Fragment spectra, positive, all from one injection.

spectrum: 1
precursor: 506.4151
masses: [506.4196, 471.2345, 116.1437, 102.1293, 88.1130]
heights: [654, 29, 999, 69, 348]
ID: By mass alone: 116.1437 C7H18N+, 88.1130 C5H14N+. Candidate ion formulas, none certain: C31H56NO4+, score 0.50. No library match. Eluted at 1030 s.

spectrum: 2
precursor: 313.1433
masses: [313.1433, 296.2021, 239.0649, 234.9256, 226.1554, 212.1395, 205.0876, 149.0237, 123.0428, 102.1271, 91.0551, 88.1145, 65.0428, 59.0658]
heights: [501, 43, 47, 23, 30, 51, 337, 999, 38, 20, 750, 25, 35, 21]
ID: Likely Benzyl butyl phthalate, CCCCOC(=O)c1ccccc1C(=O)OCc1ccccc1 or a close isomer (C19H20O4, [M+H]+). Class: Benzene and substituted derivatives. Eluted at 1076 s.
Ranked candidates for C19H20O4 [M+H]+: Benzyl butyl phthalate, CCCCOC(=O)c1ccccc1C(=O)OCc1ccccc1 44%; none of these 56%
Assigned peaks: 91.0551 C7H7+; 149.0237 C8H5O3+; 205.0876 C12H13O3+; 313.1433 C19H21O4+ precursor

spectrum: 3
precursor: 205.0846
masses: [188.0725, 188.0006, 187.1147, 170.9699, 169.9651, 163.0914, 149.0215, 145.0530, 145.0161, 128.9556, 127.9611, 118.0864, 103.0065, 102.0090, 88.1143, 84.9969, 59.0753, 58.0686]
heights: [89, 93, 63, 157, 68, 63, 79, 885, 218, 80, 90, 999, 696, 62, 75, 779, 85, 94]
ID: Ion formula probably C12H13O3+. The call may need more than this one scan. Some main peaks are unassigned, so the spectrum may be mixed. Eluted at 1080 s.

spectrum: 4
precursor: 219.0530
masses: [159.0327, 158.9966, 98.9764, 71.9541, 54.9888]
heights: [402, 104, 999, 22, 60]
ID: Reads as metal adduct ion. Eluted at 1081 s.

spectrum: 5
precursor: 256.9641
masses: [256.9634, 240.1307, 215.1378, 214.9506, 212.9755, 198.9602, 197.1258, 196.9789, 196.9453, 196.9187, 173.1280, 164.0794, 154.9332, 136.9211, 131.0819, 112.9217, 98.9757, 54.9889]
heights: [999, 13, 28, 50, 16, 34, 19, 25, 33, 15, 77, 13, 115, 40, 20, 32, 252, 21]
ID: Reads as inorganic or metal-containing ion. Eluted at 1083 s.

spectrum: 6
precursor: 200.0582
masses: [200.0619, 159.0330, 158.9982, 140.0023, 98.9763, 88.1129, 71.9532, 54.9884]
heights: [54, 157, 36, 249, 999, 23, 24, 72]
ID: Likely calcium adduct ion: CaC7H14NO3+. Eluted at 1085 s.

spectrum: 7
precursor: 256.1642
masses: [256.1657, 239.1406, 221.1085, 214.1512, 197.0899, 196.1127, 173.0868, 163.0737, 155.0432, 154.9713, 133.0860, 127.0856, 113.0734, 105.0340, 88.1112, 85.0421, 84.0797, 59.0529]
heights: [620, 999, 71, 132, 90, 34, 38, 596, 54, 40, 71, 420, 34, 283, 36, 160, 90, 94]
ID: Losses from the precursor: NH3 to 239.1406. Candidate ion formulas, none certain: C12H22N3O3+, score 0.96. The first would be C12H21N3O3 as [M+H]+. Under C12H22N3O3+: main product ions: 239.1406 C12H19N2O3+, 127.0856 C6H11N2O+, 105.0340 C7H5O+, 84.0797 C5H10N+. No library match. Eluted at 1087 s.

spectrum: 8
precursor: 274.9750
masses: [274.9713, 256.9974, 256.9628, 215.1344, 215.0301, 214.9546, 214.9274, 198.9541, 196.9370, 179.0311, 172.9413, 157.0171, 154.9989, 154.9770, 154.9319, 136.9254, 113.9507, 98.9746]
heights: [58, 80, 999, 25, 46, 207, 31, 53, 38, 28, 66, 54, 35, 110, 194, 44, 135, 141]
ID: Reads as inorganic or metal-containing ion. Eluted at 1088 s.

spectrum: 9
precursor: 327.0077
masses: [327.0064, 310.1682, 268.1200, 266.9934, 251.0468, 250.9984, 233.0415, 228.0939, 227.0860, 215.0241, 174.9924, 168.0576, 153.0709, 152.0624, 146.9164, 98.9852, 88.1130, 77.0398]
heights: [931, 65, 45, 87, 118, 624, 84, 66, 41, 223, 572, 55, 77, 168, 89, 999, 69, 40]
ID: Likely formula C9H18Cl3O4P ([M+H]+, ion C9H19Cl3O4P+). Eluted at 1093 s.

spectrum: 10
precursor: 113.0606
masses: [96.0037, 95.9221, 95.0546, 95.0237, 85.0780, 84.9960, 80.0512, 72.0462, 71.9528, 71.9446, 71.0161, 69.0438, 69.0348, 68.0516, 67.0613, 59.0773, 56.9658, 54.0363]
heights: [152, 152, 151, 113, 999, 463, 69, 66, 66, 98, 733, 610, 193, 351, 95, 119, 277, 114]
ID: Formula: undetermined. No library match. Eluted at 1097 s.

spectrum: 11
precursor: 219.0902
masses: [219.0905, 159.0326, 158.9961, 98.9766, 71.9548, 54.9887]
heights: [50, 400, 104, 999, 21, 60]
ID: Reads as metal adduct ion. Eluted at 1099 s.

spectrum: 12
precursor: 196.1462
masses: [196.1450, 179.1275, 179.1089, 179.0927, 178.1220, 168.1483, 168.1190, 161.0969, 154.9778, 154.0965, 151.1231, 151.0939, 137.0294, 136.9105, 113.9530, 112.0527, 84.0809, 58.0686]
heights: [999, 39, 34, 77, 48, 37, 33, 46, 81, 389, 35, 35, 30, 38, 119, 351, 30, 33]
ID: By mass alone: 151.1231 C9H15N2+, 84.0809 C5H10N+. Formula: undetermined. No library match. Eluted at 1100 s.

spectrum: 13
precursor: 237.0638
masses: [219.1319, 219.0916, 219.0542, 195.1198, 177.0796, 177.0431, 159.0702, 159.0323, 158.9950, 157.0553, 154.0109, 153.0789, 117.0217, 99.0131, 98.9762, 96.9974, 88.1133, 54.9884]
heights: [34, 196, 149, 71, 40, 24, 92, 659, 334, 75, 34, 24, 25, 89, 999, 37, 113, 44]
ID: Reads as metal adduct ion. Eluted at 1101 s.

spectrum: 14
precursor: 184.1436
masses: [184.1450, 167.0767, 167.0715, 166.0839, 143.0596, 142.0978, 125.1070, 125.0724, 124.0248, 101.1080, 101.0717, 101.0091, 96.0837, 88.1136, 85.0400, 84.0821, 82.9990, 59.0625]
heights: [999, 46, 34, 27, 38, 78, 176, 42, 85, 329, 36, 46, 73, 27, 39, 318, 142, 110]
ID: Composition C9H18N3O+; not identified further. Another ion of the same compound would help confirm this. Eluted at 1105 s.

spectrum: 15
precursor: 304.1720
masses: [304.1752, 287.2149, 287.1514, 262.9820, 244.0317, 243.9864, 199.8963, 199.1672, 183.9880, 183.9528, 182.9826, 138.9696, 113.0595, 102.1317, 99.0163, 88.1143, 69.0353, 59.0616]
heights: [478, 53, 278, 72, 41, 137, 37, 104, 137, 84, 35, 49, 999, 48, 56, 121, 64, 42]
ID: [M+NH4]+ of C14H22O6; best candidate, uncertain: C=C(C)C(=O)OCCOCCOCCOC(=O)C(=C)C. A better scan would help confirm this. Eluted at 1106 s.
Ranked candidates for C14H22O6 [M+NH4]+: C=C(C)C(=O)OCCOCCOCCOC(=O)C(=C)C 57%; none of these 43%
Assigned peaks: 113.0595 C6H9O2+; 304.1752 C14H26NO6+ precursor

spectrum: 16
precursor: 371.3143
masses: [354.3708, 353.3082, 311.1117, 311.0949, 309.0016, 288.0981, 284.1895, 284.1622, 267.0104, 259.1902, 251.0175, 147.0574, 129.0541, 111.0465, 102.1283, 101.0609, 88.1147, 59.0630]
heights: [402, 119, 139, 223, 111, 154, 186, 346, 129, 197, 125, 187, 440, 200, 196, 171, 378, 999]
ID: Ion formula probably C22H43O4+. Eluted at 1106 s.

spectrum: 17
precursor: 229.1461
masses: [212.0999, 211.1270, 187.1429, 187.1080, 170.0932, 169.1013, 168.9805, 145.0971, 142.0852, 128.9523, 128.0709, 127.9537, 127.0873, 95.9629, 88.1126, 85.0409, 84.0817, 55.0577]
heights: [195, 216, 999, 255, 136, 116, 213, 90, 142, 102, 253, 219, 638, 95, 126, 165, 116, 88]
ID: By mass alone: 169.1013 C13H13+, 88.1126 C5H14N+, 84.0817 C5H10N+. Formula: undetermined. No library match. Eluted at 1115 s.

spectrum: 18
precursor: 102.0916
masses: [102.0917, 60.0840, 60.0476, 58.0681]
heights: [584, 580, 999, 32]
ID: Ion formula probably C5H12NO+. Eluted at 1180 s.

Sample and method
Organism or sample type: Rattus norvegicus
Strain: high capacity runner (HCR)
Sex: Male
Material: plasma
Method: RP LC-QTOF
Time: 14 week of age
Treatment: untrained control
Project: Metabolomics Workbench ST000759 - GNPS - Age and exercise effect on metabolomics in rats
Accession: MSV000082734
